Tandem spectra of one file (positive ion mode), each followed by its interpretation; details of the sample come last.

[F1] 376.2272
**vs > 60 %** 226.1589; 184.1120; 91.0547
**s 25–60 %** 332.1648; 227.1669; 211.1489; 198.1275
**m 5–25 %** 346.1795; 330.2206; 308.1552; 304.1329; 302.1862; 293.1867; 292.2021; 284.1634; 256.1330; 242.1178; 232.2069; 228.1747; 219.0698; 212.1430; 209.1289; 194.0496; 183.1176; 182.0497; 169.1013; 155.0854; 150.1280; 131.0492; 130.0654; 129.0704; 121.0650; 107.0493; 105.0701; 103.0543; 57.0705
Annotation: By mass alone: 169.1013 C13H13+, 150.1280 C10H16N+, 131.0492 C9H7O+, 130.0654 C9H8N+, 129.0704 C10H9+, 121.0650 C8H9O+, 107.0493 C7H7O+, 105.0701 C8H9+, 103.0543 C8H7+, 91.0547 C7H7+, 57.0705 C4H9+. Possible markers: 91.0547 (benzyl or tropylium). It comes off at 5.0 min.

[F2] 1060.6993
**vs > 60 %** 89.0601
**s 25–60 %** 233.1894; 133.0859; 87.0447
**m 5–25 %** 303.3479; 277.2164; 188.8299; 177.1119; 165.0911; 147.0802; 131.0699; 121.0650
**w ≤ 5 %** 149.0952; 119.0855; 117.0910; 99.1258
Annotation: [M+NH4]+ of C52H98O20; best candidate, uncertain: CC(C)(C)CC(C)(C)c1ccc(OCCOCCOCCOCCOCCOCCOCCOCCOCCOCCOCCOCCOCCOCCOCCOCCOCCOCCOCCO)cc1. It comes off at 5.0 min.
Possible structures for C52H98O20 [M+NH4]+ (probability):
  CC(C)(C)CC(C)(C)c1ccc(OCCOCCOCCOCCOCCOCCOCCOCCOCCOCCOCCOCCOCCOCCOCCOCCOCCOCCOCCO)cc1: 0.52
  CCCCCCCCc1ccc(OCCOCCOCCOCCOCCOCCOCCOCCOCCOCCOCCOCCOCCOCCOCCOCCOCCOCCOCCO)cc1: 0.11
  something else: 0.37
Fragment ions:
  87.0447 = C4H7O2+
  89.0601 = C4H9O2+
  117.0910 = C6H13O2+
  119.0855 = C9H11+
  121.0650 = C8H9O+
  131.0699 = C6H11O3+
  133.0859 = C6H13O3+
  147.0802 = C10H11O+
  165.0911 = C10H13O2+
  177.1119 = C8H17O4+
  277.2164 = C18H29O2+

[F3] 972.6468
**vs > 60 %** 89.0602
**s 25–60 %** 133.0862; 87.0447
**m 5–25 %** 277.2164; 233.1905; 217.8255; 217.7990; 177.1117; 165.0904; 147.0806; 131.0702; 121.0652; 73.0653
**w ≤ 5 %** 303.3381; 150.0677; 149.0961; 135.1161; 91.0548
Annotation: Tentative composition C48H94NO18+. It comes off at 5.0 min.
Possible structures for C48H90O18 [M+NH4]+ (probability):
  CC(C)(C)CC(C)(C)c1ccc(OCCOCCOCCOCCOCCOCCOCCOCCOCCOCCOCCOCCOCCOCCOCCOCCOCCO)cc1: 0.41
  CCCCCCCCc1ccc(OCCOCCOCCOCCOCCOCCOCCOCCOCCOCCOCCOCCOCCOCCOCCOCCOCCO)cc1: 0.09
  something else: 0.50
Fragment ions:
  73.0653 = C4H9O+
  87.0447 = C4H7O2+
  89.0602 = C4H9O2+
  121.0652 = C8H9O+
  131.0702 = C6H11O3+
  133.0862 = C6H13O3+
  147.0806 = C10H11O+
  149.0961 = C10H13O+
  177.1117 = C8H17O4+
  233.1905 = C16H25O+
  277.2164 = C18H29O2+

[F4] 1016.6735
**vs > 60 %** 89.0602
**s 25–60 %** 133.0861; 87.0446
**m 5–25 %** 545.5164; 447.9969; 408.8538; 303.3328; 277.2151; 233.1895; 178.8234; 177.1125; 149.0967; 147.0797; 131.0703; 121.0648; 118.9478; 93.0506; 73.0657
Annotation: C50H98NO19+; most likely C50H94O19 as [M+NH4]+. No structure assigned. It comes off at 5.0 min.
Possible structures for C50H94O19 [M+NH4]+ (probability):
  CC(C)(C)CC(C)(C)c1ccc(OCCOCCOCCOCCOCCOCCOCCOCCOCCOCCOCCOCCOCCOCCOCCOCCOCCOCCO)cc1: 0.48
  CCCCCCCCc1ccc(OCCOCCOCCOCCOCCOCCOCCOCCOCCOCCOCCOCCOCCOCCOCCOCCOCCOCCO)cc1: 0.21
  something else: 0.31
Fragment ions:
  73.0657 = C4H9O+
  87.0446 = C4H7O2+
  89.0602 = C4H9O2+
  121.0648 = C8H9O+
  131.0703 = C6H11O3+
  133.0861 = C6H13O3+
  149.0967 = C10H13O+
  177.1125 = C8H17O4+

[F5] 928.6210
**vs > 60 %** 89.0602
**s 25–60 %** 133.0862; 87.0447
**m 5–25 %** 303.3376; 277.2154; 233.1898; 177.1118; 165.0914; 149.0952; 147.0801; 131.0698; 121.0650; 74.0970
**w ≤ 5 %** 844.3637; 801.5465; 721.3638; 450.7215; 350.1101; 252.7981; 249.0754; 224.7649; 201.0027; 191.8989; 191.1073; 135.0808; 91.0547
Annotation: C46H90NO17+; most likely C46H86O17 as [M+NH4]+. No structure assigned. It comes off at 5.0 min.
Possible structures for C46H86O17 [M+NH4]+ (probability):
  CC(C)(C)CC(C)(C)c1ccc(OCCOCCOCCOCCOCCOCCOCCOCCOCCOCCOCCOCCOCCOCCOCCOCCO)cc1: 0.32
  CCCCCCCCc1ccc(OCCOCCOCCOCCOCCOCCOCCOCCOCCOCCOCCOCCOCCOCCOCCOCCO)cc1: 0.14
  something else: 0.54
Fragment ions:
  87.0447 = C4H7O2+
  89.0602 = C4H9O2+
  121.0650 = C8H9O+
  131.0698 = C6H11O3+
  133.0862 = C6H13O3+
  147.0801 = C10H11O+
  165.0914 = C10H13O2+
  177.1118 = C8H17O4+
  191.1073 = C12H15O2+
  233.1898 = C16H25O+

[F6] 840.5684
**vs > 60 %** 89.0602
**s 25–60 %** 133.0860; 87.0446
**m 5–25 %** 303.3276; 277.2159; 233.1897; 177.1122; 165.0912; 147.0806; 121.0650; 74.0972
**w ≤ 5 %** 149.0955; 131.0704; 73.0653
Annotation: C42H82NO15+; most likely C42H78O15 as [M+NH4]+. No structure assigned. It comes off at 5.0 min.
Possible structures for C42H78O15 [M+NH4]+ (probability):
  Triton X-100.14, CC(C)(C)CC(C)(C)c1ccc(OCCOCCOCCOCCOCCOCCOCCOCCOCCOCCOCCOCCOCCOCCO)cc1: 0.30
  CCCCCCCCc1ccc(OCCOCCOCCOCCOCCOCCOCCOCCOCCOCCOCCOCCOCCOCCO)cc1: 0.15
  something else: 0.55
Fragment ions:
  73.0653 = C4H9O+
  87.0446 = C4H7O2+
  89.0602 = C4H9O2+
  121.0650 = C8H9O+
  133.0860 = C6H13O3+
  147.0806 = C10H11O+
  149.0955 = C10H13O+
  165.0912 = C10H13O2+
  177.1122 = C8H17O4+
  233.1897 = C16H25O+

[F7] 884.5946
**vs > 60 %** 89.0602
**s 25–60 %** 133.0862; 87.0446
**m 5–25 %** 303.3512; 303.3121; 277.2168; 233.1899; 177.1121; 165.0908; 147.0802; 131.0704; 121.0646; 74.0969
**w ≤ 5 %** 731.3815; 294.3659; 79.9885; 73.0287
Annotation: [M+NH4]+ of C44H82O16; best candidate, uncertain: CC(C)(C)CC(C)(C)c1ccc(OCCOCCOCCOCCOCCOCCOCCOCCOCCOCCOCCOCCOCCOCCOCCO)cc1. It comes off at 5.0 min.
Possible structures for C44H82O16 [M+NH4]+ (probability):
  CC(C)(C)CC(C)(C)c1ccc(OCCOCCOCCOCCOCCOCCOCCOCCOCCOCCOCCOCCOCCOCCOCCO)cc1: 0.54
  something else: 0.46
Fragment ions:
  87.0446 = C4H7O2+
  89.0602 = C4H9O2+
  121.0646 = C8H9O+
  131.0704 = C6H11O3+
  133.0862 = C6H13O3+
  147.0802 = C10H11O+
  165.0908 = C10H13O2+
  177.1121 = C8H17O4+
  233.1899 = C16H25O+
  277.2168 = C18H29O2+

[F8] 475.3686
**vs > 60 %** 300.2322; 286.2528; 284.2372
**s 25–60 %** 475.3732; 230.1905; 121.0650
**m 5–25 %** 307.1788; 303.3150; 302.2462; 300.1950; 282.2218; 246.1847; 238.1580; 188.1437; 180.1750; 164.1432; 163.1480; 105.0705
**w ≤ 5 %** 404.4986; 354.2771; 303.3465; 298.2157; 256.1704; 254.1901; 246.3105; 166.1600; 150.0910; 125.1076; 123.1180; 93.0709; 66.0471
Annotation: Ranked ion formulas (unconfirmed): C32H47N2O+ (score 0.62, explains 70%). The first would be C32H46N2O as [M+H]+. Under C32H47N2O+: fragments: 300.2322 C20H30NO+, 286.2528 C20H32N+, 284.2372 C20H30N+, 282.2218 C20H28N+, 230.1905 C16H24N+, 188.1437 C13H18N+, 180.1750 C12H22N+, 164.1432 C11H18N+, 163.1480 C12H19+, 125.1076 C7H13N2+, 121.0650 C8H9O+, 105.0705 C8H9+. It comes off at 5.0 min.

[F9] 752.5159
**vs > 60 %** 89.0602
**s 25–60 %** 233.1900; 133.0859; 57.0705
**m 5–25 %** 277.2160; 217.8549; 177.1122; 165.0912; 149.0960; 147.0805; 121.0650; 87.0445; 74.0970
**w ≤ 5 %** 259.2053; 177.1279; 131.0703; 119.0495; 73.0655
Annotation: Likely CC(C)(C)CC(C)(C)c1ccc(OCCOCCOCCOCCOCCOCCOCCOCCOCCOCCOCCOCCO)cc1 (C38H70O13, [M+NH4]+). Class: Benzene and substituted derivatives. It comes off at 5.0 min.
Possible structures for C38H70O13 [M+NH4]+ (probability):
  CC(C)(C)CC(C)(C)c1ccc(OCCOCCOCCOCCOCCOCCOCCOCCOCCOCCOCCOCCO)cc1: 0.74
  CCCCCCCCc1ccc(OCCOCCOCCOCCOCCOCCOCCOCCOCCOCCOCCOCCO)cc1: 0.04
  something else: 0.22
Fragment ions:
  57.0705 = C4H9+
  87.0445 = C4H7O2+
  89.0602 = C4H9O2+
  121.0650 = C8H9O+
  133.0859 = C6H13O3+
  147.0805 = C10H11O+
  149.0960 = C10H13O+
  165.0912 = C10H13O2+
  177.1122 = C8H17O4+
  233.1900 = C16H25O+
  277.2160 = C18H29O2+

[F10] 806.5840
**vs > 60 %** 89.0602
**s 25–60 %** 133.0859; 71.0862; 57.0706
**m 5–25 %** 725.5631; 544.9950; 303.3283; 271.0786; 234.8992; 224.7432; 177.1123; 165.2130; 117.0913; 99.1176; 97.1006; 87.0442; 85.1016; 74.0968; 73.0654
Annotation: Tentatively CCCCCCCCCCCOCCOCCOCCOCCOCCOCCOCCOCCOCCOCCOCCOCCOCCOCCO or a related isomer (C39H80O15, [M+NH4]+). Class: Organooxygen compounds. It comes off at 5.0 min.
Possible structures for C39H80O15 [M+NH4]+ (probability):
  CCCCCCCCCCCOCCOCCOCCOCCOCCOCCOCCOCCOCCOCCOCCOCCOCCOCCO: 0.38
  something else: 0.62
Fragment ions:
  57.0706 = C4H9+
  71.0862 = C5H11+
  73.0654 = C4H9O+
  85.1016 = C6H13+
  87.0442 = C4H7O2+
  89.0602 = C4H9O2+
  97.1006 = C7H13+
  99.1176 = C7H15+
  117.0913 = C6H13O2+
  133.0859 = C6H13O3+
  177.1123 = C8H17O4+

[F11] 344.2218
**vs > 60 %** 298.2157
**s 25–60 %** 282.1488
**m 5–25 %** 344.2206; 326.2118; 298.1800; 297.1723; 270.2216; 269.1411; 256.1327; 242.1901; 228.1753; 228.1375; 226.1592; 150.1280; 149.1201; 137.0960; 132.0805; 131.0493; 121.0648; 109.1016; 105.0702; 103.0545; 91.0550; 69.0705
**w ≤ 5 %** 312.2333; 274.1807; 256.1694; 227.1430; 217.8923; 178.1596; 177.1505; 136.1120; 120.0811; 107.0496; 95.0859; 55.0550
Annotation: C21H30NO3+; most likely C21H29NO3 as [M+H]+. No structure assigned. It comes off at 5.0 min.
Fragment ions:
  55.0550 = C4H7+
  69.0705 = C5H9+
  91.0550 = C7H7+
  95.0859 = C7H11+
  103.0545 = C8H7+
  105.0702 = C8H9+
  107.0496 = C7H7O+
  109.1016 = C8H13+
  120.0811 = C8H10N+
  121.0648 = C8H9O+
  131.0493 = C9H7O+
  132.0805 = C9H10N+
  136.1120 = C9H14N+
  137.0960 = C9H13O+
  150.1280 = C10H16N+ loss of C11H14O3
  178.1596 = C12H20N+ loss of C9H10O3
  226.1592 = C16H20N+ loss of C5H10O3
  227.1430 = C16H19O+ loss of C5H11NO2
  228.1753 = C16H22N+ loss of C5H8O3
  242.1901 = C17H24N+ loss of C4H6O3
  256.1694 = C17H22NO+ loss of C4H8O2
  269.1411 = C17H19NO2+•
  270.2216 = C19H28N+ loss of C2H2O3
  274.1807 = C17H24NO2+ loss of C4H6O
  282.1488 = C18H20NO2+ loss of C3H10O
  297.1723 = C19H23NO2+•
  326.2118 = C21H28NO2+ loss of H2O
  344.2206 = C21H30NO3+ precursor

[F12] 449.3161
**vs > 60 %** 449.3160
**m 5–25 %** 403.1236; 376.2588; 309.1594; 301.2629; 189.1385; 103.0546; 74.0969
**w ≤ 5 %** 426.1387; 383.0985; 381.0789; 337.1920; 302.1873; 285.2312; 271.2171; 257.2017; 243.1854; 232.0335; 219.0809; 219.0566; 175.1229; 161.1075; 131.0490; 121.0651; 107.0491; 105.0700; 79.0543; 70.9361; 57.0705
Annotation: By mass alone: 161.1075 C10H13N2+, 131.0490 C9H7O+, 121.0651 C8H9O+, 107.0491 C7H7O+, 105.0700 C8H9+, 103.0546 C8H7+, 79.0543 C6H7+, 74.0969 C4H12N+. It comes off at 5.0 min.

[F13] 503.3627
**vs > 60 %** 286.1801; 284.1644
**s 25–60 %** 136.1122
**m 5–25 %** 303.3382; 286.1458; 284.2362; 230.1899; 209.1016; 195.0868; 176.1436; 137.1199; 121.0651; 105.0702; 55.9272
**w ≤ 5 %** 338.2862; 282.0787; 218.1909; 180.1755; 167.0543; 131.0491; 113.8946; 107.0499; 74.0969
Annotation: Ranked ion formulas (unconfirmed): C33H47N2O2+ (score 0.52, explains 65%). The first would be C33H46N2O2 as [M+H]+. Under C33H47N2O2+: main product ions: 286.1801 C18H24NO2+, 284.1644 C18H22NO2+, 218.1909 C15H24N+, 180.1755 C12H22N+, 176.1436 C12H18N+, 136.1122 C9H14N+, 131.0491 C9H7O+, 121.0651 C8H9O+, 107.0499 C7H7O+, 105.0702 C8H9+, 74.0969 C4H12N+. It comes off at 5.1 min.

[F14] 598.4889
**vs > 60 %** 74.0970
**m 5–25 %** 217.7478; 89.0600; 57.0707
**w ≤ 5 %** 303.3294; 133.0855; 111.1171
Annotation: By mass alone: 89.0600 C4H9O2+, 74.0970 C4H12N+. It comes off at 5.1 min.

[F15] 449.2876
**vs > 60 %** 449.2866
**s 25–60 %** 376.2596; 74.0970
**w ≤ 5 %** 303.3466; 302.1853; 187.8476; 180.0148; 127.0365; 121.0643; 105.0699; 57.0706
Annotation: By mass alone: 105.0699 C8H9+, 74.0970 C4H12N+. It comes off at 5.1 min.

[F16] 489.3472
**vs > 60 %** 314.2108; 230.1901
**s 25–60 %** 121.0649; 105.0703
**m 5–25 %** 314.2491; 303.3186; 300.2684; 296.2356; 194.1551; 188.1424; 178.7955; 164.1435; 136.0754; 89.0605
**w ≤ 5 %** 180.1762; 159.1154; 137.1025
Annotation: By mass alone: 164.1435 C11H18N+, 121.0649 C8H9O+, 105.0703 C8H9+. It comes off at 5.1 min.

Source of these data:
Organism or sample type: Staphylococcus
Mass spectrometer: Q Exactive HF
Preparation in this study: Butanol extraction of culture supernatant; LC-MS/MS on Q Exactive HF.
Sample: medium: BHI
Dataset: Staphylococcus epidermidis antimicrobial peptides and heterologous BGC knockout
